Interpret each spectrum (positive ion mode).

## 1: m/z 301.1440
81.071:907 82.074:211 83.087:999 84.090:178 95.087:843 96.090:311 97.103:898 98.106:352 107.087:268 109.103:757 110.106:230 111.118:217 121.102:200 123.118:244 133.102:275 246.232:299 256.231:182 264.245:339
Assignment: Ranked ion formulas (unconfirmed): C18H21O4+, score 0.66. If right, neutral C18H20O4, [M+H]+. Assuming C18H21O4+: main product ions: 133.102 C10H13+, 123.118 C9H15+, 121.102 C9H13+, 111.118 C8H15+, 109.103 C8H13+, 107.087 C8H11+, 97.103 C7H13+, 95.087 C7H11+, 83.087 C6H11+, 81.071 C6H9+. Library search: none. Eluted at 7.2 min.

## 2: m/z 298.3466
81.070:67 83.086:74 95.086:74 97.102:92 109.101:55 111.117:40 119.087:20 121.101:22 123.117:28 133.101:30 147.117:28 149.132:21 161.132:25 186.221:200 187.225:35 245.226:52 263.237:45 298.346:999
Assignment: Ion formula probably C20H44N+. This scan alone may not settle the call. Eluted at 7.2 min.

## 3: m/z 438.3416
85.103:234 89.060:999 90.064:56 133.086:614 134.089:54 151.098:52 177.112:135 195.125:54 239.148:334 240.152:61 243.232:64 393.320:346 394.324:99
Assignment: Ion formula probably C22H48NO7+. This spectrum alone may not be enough to confirm it. Estimated probability 0.58. Eluted at 7.2 min.
Peak formulas, by exact mass: 393.320: C21H45O6+ (CH3NO lost); 243.232: C15H31O2+ (C7H17NO5 lost); 239.148: C10H23O6+ (C12H25NO lost); 177.112: C8H17O4+; 151.098: C6H15O4+; 133.086: C6H13O3+; 89.060: C4H9O2+; 85.103: C6H13+

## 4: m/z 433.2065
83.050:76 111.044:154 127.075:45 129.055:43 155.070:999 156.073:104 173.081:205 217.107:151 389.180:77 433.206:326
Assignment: Tentatively 1,4,7,14,17,20-hexaoxacyclohexacosane-8,13,21,26-tetrone, O=C1CCCCC(=O)OCCOCCOC(=O)CCCCC(=O)OCCOCCO1 (C20H32O10, [M+H]+). Likely class: Carboxylic acids and derivatives. Estimated probability 0.67. Eluted at 7.3 min.
Structure candidates for C20H32O10 [M+H]+, most likely first: 1,4,7,14,17,20-hexaoxacyclohexacosane-8,13,21,26-tetrone, O=C1CCCCC(=O)OCCOCCOC(=O)CCCCC(=O)OCCOCCO1 0.67; other 0.33
Peak formulas, by exact mass: 433.206: precursor; 389.180: C18H29O9+ (C2H4O lost); 217.107: C10H17O5+; 173.081: C8H13O4+; 155.070: C8H11O3+; 129.055: C6H9O3+; 127.075: C7H11O2+; 111.044: C6H7O2+; 83.050: C5H7O+

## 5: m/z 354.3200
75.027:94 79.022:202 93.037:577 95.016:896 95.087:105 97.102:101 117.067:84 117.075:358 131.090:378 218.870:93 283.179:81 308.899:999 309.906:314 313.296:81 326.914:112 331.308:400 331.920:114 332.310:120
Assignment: Small ions: 97.102 C7H13+, 95.087 C7H11+. No formula scored well. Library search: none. Eluted at 7.3 min.

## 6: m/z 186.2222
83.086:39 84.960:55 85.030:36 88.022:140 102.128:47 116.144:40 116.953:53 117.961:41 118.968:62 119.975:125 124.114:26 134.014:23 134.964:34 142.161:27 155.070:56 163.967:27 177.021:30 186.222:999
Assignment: Ion formula probably C12H28N+. This scan alone may not settle the call. Eluted at 7.4 min.

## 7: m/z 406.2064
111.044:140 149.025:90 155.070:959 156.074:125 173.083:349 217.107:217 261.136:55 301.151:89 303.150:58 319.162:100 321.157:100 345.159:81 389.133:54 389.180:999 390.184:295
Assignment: [M+NH4]+ of C18H28O9; a weak lead is 1,4,7,14,17-pentaoxacyclotricosane-8,13,18,23-tetrone, O=C1CCCCC(=O)OCCOC(=O)CCCCC(=O)OCCOCCO1 or something close to it. Likely class: Carboxylic acids and derivatives. Estimated probability 0.52. Eluted at 7.5 min.
Structure candidates for C18H28O9 [M+NH4]+, most likely first: 1,4,7,14,17-pentaoxacyclotricosane-8,13,18,23-tetrone, O=C1CCCCC(=O)OCCOC(=O)CCCCC(=O)OCCOCCO1 0.37; other 0.63
Peak formulas, by exact mass: 389.180: C18H29O9+ (NH3 lost); 345.159: C16H25O8+ (C2H7NO lost); 321.157: C14H25O8+ (C4H7NO lost); 301.151: C11H25O9+ (C7H7N lost); 261.136: C12H21O6+ (C6H11NO3 lost); 217.107: C10H17O5+ (C8H15NO4 lost); 173.083: C8H13O4+; 155.070: C8H11O3+; 149.025: C8H5O3+; 111.044: C6H7O2+

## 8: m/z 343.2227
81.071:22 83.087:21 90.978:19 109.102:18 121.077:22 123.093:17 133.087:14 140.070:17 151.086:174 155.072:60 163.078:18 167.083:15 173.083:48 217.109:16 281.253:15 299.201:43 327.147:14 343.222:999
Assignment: Small ions: 123.093 C7H11N2+, 109.102 C8H13+, 83.087 C6H11+, 81.071 C6H9+. Ranked ion formulas (unconfirmed): C17H31N2O5+, score 0.40. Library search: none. Eluted at 7.5 min.

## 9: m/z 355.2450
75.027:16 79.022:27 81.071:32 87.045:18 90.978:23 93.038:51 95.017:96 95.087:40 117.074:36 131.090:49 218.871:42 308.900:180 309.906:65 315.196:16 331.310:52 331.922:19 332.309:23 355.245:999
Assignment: Ion formula probably C18H36NaO5+. Another ion of the same compound would help confirm this. Eluted at 7.5 min.

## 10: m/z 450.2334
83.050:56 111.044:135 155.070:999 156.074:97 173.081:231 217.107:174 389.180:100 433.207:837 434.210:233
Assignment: [M+NH4]+ of C20H32O10, probably 1,4,7,14,17,20-hexaoxacyclohexacosane-8,13,21,26-tetrone, O=C1CCCCC(=O)OCCOCCOC(=O)CCCCC(=O)OCCOCCO1. Likely class: Carboxylic acids and derivatives. Estimated probability 0.74. Eluted at 7.5 min.
Structure candidates for C20H32O10 [M+NH4]+, most likely first: 1,4,7,14,17,20-hexaoxacyclohexacosane-8,13,21,26-tetrone, O=C1CCCCC(=O)OCCOCCOC(=O)CCCCC(=O)OCCOCCO1 0.74; other 0.26
Peak formulas, by exact mass: 433.207: C20H33O10+ (NH3 lost); 389.180: C18H29O9+ (C2H7NO lost); 217.107: C10H17O5+; 173.081: C8H13O4+; 155.070: C8H11O3+; 111.044: C6H7O2+; 83.050: C5H7O+

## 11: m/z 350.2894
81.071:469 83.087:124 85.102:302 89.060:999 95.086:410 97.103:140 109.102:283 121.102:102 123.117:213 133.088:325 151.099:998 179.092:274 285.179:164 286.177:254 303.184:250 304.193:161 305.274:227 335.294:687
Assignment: Ion C18H40NO5+, likely [M+NH4]+ of C18H36O5; structure open. This scan alone may not settle the call. Estimated probability 0.91. Eluted at 7.5 min.
Structure candidates for C18H36O5 [M+NH4]+, most likely first: CCCCCCCCCCCOCCOCCOCCOC=O (in silico) 0.14; other 0.86
Peak formulas, by exact mass: 179.092: C7H15O5+ (C11H25N lost); 151.099: C6H15O4+ (C12H25NO lost); 123.117: C9H15+; 121.102: C9H13+; 109.102: C8H13+; 97.103: C7H13+; 95.086: C7H11+; 85.102: C6H13+; 83.087: C6H11+; 81.071: C6H9+

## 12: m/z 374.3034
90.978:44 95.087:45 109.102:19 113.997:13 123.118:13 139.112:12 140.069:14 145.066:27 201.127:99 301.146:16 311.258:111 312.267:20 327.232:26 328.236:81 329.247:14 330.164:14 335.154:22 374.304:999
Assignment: Ion formula probably C22H41NNaO2+. Another ion of the same compound would help confirm this. Estimated probability 0.88. Eluted at 7.5 min.
Peak formulas, by exact mass: 374.304: precursor; 329.247: C20H34NaO2+ (C2H7N lost); 140.069: C5H11NNaO2+; 139.112: C9H15O+; 123.118: C9H15+; 109.102: C8H13+; 95.087: C7H11+; 90.978: C3NaO2+

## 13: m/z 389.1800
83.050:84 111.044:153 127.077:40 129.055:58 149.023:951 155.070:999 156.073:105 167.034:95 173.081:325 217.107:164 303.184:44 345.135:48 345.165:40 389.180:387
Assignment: Tentatively 1,4,7,14,17-pentaoxacyclotricosane-8,13,18,23-tetrone, O=C1CCCCC(=O)OCCOC(=O)CCCCC(=O)OCCOCCO1 (C18H28O9, [M+H]+). Estimated probability 0.65. Eluted at 7.6 min.
Structure candidates for C18H28O9 [M+H]+, most likely first: 1,4,7,14,17-pentaoxacyclotricosane-8,13,18,23-tetrone, O=C1CCCCC(=O)OCCOC(=O)CCCCC(=O)OCCOCCO1 0.65; other 0.35
Peak formulas, by exact mass: 389.180: precursor; 303.184: C15H27O6+ (C3H2O3 lost); 217.107: C10H17O5+ (C8H12O4 lost); 173.081: C8H13O4+; 167.034: C8H7O4+; 155.070: C8H11O3+; 149.023: C8H5O3+; 129.055: C6H9O3+; 127.077: C7H11O2+; 111.044: C6H7O2+; 83.050: C5H7O+

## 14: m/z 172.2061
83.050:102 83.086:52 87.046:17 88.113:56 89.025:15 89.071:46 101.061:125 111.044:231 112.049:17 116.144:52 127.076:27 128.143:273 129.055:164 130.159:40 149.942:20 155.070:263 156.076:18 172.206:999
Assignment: Ion formula probably C11H26N+. This spectrum alone may not be enough to confirm it. Eluted at 7.6 min.

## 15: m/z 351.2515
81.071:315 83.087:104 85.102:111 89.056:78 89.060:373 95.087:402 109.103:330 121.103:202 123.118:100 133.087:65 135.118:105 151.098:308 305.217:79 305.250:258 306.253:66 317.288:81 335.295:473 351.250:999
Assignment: Ion C19H36NaO4+, likely [M+Na]+ of C19H36O4; structure open. Estimated probability 0.81. Eluted at 7.6 min.
Peak formulas, by exact mass: 351.250: precursor; 151.098: C6H15O4+; 135.118: C10H15+; 123.118: C9H15+; 121.103: C9H13+; 109.103: C8H13+; 95.087: C7H11+; 85.102: C6H13+; 83.087: C6H11+; 81.071: C6H9+

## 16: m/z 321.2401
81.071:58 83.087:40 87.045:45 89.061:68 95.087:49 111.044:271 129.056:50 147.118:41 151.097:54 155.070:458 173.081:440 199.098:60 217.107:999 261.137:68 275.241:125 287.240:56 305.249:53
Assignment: Small ions: 89.061 C4H9O2+, 81.071 C6H9+. No formula scored well. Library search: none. Eluted at 7.6 min.

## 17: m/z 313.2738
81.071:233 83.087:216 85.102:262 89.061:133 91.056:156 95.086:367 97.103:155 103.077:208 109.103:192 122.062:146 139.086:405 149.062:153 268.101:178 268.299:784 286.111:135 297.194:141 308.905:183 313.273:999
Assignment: Ion formula probably C19H37O3+. This scan alone may not settle the call. Eluted at 7.7 min.

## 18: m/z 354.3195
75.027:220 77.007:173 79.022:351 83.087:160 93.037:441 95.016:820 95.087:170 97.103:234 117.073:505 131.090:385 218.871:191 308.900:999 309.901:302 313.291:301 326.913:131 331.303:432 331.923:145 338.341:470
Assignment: Small ions: 97.103 C7H13+, 95.087 C7H11+, 83.087 C6H11+. No formula scored well. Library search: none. Eluted at 7.7 min.

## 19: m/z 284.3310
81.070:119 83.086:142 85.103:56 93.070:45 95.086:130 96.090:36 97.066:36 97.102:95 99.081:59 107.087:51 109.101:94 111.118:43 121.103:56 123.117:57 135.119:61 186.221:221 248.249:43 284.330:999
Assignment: Ranked ion formulas (unconfirmed): C19H42N+, score 0.66. Assuming C19H42N+: assigned ions: 186.221 C12H28N+, 111.118 C8H15+, 97.102 C7H13+, 85.103 C6H13+, 83.086 C6H11+. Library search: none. Eluted at 7.8 min.

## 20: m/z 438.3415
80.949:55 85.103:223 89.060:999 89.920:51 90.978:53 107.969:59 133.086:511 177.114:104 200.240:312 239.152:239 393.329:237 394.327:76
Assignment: Small ions: 89.060 C4H9O2+, 85.103 C6H13+. Often a marker: 89.060 (polyethylene glycol unit); isomers are possible. No formula scored well. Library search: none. Eluted at 7.8 min.

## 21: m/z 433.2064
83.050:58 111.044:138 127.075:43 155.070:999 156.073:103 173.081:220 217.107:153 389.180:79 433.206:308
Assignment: Tentatively 1,4,7,14,17,20-hexaoxacyclohexacosane-8,13,21,26-tetrone, O=C1CCCCC(=O)OCCOCCOC(=O)CCCCC(=O)OCCOCCO1 (C20H32O10, [M+H]+). Likely class: Carboxylic acids and derivatives. Estimated probability 0.67. Eluted at 7.8 min.
Structure candidates for C20H32O10 [M+H]+, most likely first: 1,4,7,14,17,20-hexaoxacyclohexacosane-8,13,21,26-tetrone, O=C1CCCCC(=O)OCCOCCOC(=O)CCCCC(=O)OCCOCCO1 0.67; other 0.33
Peak formulas, by exact mass: 433.206: precursor; 389.180: C18H29O9+ (C2H4O lost); 217.107: C10H17O5+; 173.081: C8H13O4+; 155.070: C8H11O3+; 127.075: C7H11O2+; 111.044: C6H7O2+; 83.050: C5H7O+

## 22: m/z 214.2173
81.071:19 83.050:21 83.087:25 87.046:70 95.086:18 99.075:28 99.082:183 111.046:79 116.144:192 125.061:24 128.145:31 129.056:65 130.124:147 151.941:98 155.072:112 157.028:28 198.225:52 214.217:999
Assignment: Ion C13H28NO+, likely [M+H]+ of C13H27NO; structure open. This scan alone may not settle the call. Estimated probability 0.91. Eluted at 7.8 min.
Peak formulas, by exact mass: 214.217: precursor; 130.124: C7H16NO+ (C6H12 lost); 128.145: C8H18N+ (C5H10O lost); 116.144: C7H18N+ (C6H10O lost); 99.082: C6H11O+ (C7H17N lost); 95.086: C7H11+ (C6H17NO lost); 83.087: C6H11+ (C7H17NO lost); 83.050: C5H7O+ (C8H21N lost); 81.071: C6H9+ (C7H19NO lost)

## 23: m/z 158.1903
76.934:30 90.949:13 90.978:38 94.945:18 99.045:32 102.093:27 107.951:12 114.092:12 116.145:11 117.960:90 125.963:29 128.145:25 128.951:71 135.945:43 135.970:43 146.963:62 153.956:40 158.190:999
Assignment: Reads as inorganic or metal-containing ion. This scan alone may not settle the call. Estimated probability 0.78. Eluted at 7.8 min.

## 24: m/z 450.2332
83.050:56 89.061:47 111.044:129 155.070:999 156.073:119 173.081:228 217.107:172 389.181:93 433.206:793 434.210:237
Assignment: [M+NH4]+ of C20H32O10, probably 1,4,7,14,17,20-hexaoxacyclohexacosane-8,13,21,26-tetrone, O=C1CCCCC(=O)OCCOCCOC(=O)CCCCC(=O)OCCOCCO1. Likely class: Carboxylic acids and derivatives. Estimated probability 0.74. Eluted at 7.9 min.
Structure candidates for C20H32O10 [M+NH4]+, most likely first: 1,4,7,14,17,20-hexaoxacyclohexacosane-8,13,21,26-tetrone, O=C1CCCCC(=O)OCCOCCOC(=O)CCCCC(=O)OCCOCCO1 0.74; other 0.26
Peak formulas, by exact mass: 433.206: C20H33O10+ (NH3 lost); 389.181: C18H29O9+ (C2H7NO lost); 217.107: C10H17O5+; 173.081: C8H13O4+; 155.070: C8H11O3+; 111.044: C6H7O2+; 89.061: C4H9O2+; 83.050: C5H7O+

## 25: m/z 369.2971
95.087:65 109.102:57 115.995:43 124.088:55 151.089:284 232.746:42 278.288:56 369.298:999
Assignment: Ion formula probably C22H41O4+. This scan alone may not settle the call. Eluted at 7.9 min.

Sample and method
Source: Homo sapiens
MS platform: Q Exactive
Preparation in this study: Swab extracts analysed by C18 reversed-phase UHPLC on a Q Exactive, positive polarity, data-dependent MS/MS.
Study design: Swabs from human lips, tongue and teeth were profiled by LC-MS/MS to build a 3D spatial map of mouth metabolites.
Material: mouth swab
Method: C18 RP-UHPLC, Q Exactive, positive mode
Study: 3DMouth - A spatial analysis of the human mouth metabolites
